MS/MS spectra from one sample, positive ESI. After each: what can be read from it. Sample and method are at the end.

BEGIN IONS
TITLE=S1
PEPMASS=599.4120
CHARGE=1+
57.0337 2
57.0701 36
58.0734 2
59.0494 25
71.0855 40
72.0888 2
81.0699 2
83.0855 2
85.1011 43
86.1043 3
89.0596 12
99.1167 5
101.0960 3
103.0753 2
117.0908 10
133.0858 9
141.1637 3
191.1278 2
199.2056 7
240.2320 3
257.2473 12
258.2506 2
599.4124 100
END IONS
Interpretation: Ion C31H60NaO9+, likely [M+Na]+ of C31H60O9; structure open. This ion alone may not settle the call. It comes off at 8.2 min.

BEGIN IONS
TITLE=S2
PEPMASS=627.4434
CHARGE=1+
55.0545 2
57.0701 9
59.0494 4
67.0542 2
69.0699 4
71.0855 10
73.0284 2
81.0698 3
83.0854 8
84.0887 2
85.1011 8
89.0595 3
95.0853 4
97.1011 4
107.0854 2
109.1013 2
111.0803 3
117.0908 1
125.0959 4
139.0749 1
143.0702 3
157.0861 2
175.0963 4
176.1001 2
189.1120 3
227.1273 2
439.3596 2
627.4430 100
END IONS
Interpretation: Low-mass fragments fit 125.0959 C8H13O+, 97.1011 C7H13+, 85.1011 C6H13+, 83.0854 C6H11+, 71.0855 C5H11+, 69.0699 C5H9+, 59.0494 C3H7O+, 57.0701 C4H9+. It comes off at 8.8 min.

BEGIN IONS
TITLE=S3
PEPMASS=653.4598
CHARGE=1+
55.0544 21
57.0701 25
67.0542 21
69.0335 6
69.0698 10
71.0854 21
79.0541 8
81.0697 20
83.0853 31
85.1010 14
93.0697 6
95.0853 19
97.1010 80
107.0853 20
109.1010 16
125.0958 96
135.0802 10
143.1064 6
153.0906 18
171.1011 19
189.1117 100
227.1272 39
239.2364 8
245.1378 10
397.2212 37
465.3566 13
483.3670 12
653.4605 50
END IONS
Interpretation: Best ion formula, uncertain: C37H65O9+. It comes off at 9.0 min.

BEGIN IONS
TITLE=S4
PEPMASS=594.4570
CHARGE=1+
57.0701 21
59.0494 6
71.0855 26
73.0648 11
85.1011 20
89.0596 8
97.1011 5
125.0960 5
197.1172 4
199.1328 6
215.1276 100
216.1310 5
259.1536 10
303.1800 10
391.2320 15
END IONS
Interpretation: Ion C31H64NO9+, likely [M+NH4]+ of C31H60O9; structure open. It comes off at 8.2 min.

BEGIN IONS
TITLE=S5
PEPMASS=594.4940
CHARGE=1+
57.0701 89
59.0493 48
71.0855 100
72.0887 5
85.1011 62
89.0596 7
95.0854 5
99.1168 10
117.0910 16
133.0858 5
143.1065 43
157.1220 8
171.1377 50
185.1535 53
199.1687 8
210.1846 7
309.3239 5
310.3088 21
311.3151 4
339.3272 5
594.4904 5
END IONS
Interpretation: Ranked ion formulas (unconfirmed): C32H68NO8+, score 0.74. The first would be C32H64O8 as [M+NH4]+. Low-mass fragments fit 171.1377 C10H19O2+, 143.1065 C8H15O2+, 117.0910 C6H13O2+, 99.1168 C7H15+, 85.1011 C6H13+, 71.0855 C5H11+, 59.0493 C3H7O+, 57.0701 C4H9+. It comes off at 9.6 min.

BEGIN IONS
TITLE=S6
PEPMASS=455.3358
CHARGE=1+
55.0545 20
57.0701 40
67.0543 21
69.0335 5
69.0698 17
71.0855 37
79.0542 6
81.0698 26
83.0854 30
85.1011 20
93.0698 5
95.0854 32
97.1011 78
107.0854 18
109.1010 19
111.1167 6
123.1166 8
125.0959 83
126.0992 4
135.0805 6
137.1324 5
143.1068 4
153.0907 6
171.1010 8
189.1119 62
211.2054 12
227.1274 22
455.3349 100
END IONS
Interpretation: Ranked ion formulas (unconfirmed): C26H47O6+, score 0.84. The first would be C26H46O6 as [M+H]+. Under C26H47O6+: peaks explained: 189.1119 C9H17O4+, 125.0959 C8H13O+, 97.1011 C7H13+, 57.0701 C4H9+. It comes off at 9.0 min.

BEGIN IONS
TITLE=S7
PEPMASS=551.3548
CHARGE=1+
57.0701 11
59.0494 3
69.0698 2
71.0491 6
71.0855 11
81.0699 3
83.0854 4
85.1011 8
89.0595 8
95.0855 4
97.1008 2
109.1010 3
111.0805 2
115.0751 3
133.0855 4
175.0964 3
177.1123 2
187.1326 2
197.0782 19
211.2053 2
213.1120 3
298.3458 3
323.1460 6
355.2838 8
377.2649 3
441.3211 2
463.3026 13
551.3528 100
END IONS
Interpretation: Low-mass fragments fit 133.0855 C6H13O3+, 95.0855 C7H11+, 89.0595 C4H9O2+, 85.1011 C6H13+, 83.0854 C6H11+, 71.0855 C5H11+, 71.0491 C4H7O+, 57.0701 C4H9+. Possible markers: 133.0855 (polyethylene glycol unit), 89.0595 (polyethylene glycol unit). It comes off at 8.9 min.

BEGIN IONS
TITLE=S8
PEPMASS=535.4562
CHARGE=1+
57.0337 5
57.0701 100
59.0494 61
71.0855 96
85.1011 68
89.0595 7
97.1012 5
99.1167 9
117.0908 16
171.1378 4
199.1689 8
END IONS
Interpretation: Best ion formula, uncertain: C30H63O7+. It comes off at 9.3 min.

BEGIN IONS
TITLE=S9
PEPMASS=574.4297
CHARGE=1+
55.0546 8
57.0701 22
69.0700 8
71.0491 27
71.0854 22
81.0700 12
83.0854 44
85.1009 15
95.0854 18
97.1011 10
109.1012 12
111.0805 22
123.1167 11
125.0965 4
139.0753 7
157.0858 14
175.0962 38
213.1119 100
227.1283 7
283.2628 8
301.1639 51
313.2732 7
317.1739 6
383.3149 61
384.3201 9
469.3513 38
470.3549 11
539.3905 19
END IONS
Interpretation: Ranked ion formulas (unconfirmed): C31H60NO8+, score 0.39. Low-mass fragments fit 157.0858 C8H13O3+, 111.0805 C7H11O+, 95.0854 C7H11+, 85.1009 C6H13+, 83.0854 C6H11+, 71.0854 C5H11+, 71.0491 C4H7O+, 57.0701 C4H9+. It comes off at 9.3 min.

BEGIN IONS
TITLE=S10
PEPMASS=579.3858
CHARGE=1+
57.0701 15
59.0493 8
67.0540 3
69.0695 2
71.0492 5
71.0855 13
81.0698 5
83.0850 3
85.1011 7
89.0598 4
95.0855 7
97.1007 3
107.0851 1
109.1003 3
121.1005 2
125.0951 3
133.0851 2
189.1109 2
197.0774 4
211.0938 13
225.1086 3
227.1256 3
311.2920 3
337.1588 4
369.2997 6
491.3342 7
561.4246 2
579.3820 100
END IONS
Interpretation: Low-mass fragments fit 95.0855 C7H11+, 89.0598 C4H9O2+, 85.1011 C6H13+, 81.0698 C6H9+, 71.0855 C5H11+, 71.0492 C4H7O+, 59.0493 C3H7O+, 57.0701 C4H9+. Possible markers: 89.0598 (polyethylene glycol unit). It comes off at 9.2 min.

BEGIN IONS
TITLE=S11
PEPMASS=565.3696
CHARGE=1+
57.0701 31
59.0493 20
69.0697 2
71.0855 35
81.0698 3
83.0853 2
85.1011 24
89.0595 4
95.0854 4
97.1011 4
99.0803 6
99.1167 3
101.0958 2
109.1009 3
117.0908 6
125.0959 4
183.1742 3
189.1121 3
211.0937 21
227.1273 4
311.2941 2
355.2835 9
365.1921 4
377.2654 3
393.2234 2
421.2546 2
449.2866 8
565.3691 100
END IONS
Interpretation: Ranked ion formulas (unconfirmed): C30H54NaO8+, score 0.15; C27H53N2O10+, score 0.13. Low-mass fragments fit 125.0959 C8H13O+, 117.0908 C6H13O2+, 99.0803 C6H11O+, 97.1011 C7H13+, 85.1011 C6H13+, 71.0855 C5H11+, 59.0493 C3H7O+, 57.0701 C4H9+. It comes off at 8.9 min.

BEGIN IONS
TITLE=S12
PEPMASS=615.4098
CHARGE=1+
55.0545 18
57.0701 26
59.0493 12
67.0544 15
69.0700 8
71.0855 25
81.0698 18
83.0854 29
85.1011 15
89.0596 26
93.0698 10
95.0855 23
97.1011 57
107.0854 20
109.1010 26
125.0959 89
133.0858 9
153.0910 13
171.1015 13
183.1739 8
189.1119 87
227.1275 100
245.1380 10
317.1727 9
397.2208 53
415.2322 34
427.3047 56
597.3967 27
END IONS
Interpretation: Peaks explained: 227.1275 C12H19O4+, 189.1119 C9H17O4+, 125.0959 C8H13O+, 97.1011 C7H13+. Best ion formula, uncertain: C33H59O10+. It comes off at 8.1 min.

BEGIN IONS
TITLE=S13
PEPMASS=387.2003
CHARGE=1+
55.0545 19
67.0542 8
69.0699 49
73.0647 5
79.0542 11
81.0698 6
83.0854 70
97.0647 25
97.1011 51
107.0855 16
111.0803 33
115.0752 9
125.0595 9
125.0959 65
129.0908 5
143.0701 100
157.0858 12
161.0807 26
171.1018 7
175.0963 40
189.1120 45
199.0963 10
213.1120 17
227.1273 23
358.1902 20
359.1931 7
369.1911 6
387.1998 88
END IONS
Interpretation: Ion C19H31O8+, likely [M+H]+ of C19H30O8; structure open. It comes off at 8.8 min.

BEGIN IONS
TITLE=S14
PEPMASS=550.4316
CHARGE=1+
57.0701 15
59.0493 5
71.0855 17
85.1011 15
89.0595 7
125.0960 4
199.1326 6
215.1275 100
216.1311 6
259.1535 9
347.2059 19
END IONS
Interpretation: Best ion formula, uncertain: C29H60NO8+. This ion alone may not settle the call. It comes off at 8.2 min.

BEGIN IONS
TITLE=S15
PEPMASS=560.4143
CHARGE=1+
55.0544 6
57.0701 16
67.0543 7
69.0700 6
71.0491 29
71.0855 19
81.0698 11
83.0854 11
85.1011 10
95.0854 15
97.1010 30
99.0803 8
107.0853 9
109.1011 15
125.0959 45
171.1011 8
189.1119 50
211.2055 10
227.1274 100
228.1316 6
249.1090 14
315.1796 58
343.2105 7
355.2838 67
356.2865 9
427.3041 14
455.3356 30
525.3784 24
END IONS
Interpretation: Best ion formula, uncertain: C30H58NO8+. It comes off at 9.0 min.

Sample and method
Source given for the study: built environment
Instrument: Q Exactive
Setting: research building
Surface location: microwave_table
Method: C18 positive ESI Q Exactive Plus
Extract: 50% ethanol
Material: plastic surface swab
Title: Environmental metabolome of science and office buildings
